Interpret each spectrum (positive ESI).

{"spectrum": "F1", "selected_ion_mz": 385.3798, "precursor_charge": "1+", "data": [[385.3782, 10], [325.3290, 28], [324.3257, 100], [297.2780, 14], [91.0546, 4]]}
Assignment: Likely formula C23H48N2O2 ([M+H]+, ion C23H49N2O2+). Estimated probability 0.72. Observed at 433 s.
Structure candidates for C23H48N2O2 [M+H]+, most likely first: N,N-dimethyl-3-(octadecanoylamino)propan-1-amine oxide, CCCCCCCCCCCCCCCCCC(=O)NCCC[N+](C)(C)[O-] 49% | not listed 51%
Peaks: 385.3782 = C23H49N2O2+ precursor | 324.3257 = C21H42NO+ | 297.2780 = C19H37O2+ | 91.0546 = C7H7+

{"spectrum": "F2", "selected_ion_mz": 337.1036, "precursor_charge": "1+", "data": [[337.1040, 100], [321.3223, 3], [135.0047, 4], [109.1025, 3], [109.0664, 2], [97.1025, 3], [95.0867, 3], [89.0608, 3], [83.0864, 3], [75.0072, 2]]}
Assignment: Ion formula probably C18H18NaO5+. Observed at 434 s.

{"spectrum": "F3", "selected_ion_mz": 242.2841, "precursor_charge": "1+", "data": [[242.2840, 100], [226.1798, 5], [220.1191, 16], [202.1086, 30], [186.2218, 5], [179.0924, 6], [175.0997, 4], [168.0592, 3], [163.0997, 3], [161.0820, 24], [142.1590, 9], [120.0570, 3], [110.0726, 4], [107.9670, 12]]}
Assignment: Ion formula probably C16H36N+. Observed at 434 s.

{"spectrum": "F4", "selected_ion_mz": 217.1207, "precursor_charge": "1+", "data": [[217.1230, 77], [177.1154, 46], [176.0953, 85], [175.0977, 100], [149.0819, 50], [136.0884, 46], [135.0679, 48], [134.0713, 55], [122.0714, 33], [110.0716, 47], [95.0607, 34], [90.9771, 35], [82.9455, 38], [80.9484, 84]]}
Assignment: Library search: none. No confident formula. By mass alone: 134.0713 C7H8N3+, 122.0714 C6H8N3+, 95.0607 C5H7N2+. Observed at 435 s.

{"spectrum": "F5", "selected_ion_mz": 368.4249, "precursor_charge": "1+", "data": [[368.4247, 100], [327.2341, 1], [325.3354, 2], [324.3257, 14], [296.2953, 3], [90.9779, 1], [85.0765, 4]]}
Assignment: Ion formula probably C25H54N+. A better scan would help confirm this. Observed at 436 s.

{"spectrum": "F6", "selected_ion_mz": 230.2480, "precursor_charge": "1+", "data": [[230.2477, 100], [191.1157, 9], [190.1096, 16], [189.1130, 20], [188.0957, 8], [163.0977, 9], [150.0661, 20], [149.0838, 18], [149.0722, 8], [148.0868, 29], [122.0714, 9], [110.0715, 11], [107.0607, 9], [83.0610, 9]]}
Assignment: Ion formula probably C14H32NO+. A better scan would help confirm this. Observed at 436 s.

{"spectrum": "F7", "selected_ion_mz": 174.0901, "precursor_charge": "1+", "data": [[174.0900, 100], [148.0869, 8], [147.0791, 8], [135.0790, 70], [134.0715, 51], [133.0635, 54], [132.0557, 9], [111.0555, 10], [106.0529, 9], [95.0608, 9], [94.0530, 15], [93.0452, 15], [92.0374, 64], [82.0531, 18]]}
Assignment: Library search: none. No confident formula. Losses from the precursor: HCN to 147.0791. By mass alone: 134.0715 C7H8N3+, 132.0557 C7H6N3+. Observed at 437 s.

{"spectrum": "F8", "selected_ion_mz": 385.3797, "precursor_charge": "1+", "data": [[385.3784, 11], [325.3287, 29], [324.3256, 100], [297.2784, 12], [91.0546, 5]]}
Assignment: Likely formula C23H48N2O2 ([M+H]+, ion C23H49N2O2+). Estimated probability 0.72. Observed at 439 s.
Structure candidates for C23H48N2O2 [M+H]+, most likely first: N,N-dimethyl-3-(octadecanoylamino)propan-1-amine oxide, CCCCCCCCCCCCCCCCCC(=O)NCCC[N+](C)(C)[O-] 49% | not listed 51%
Peaks: 385.3784 = C23H49N2O2+ precursor | 324.3256 = C21H42NO+ | 297.2784 = C19H37O2+ | 91.0546 = C7H7+

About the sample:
Source given for the study: environmental samples
MS platform: Q-Exactive
Preparation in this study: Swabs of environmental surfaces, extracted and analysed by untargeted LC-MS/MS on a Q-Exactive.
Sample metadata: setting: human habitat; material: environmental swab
Project: MS Human Habitat Group 2
Keywords: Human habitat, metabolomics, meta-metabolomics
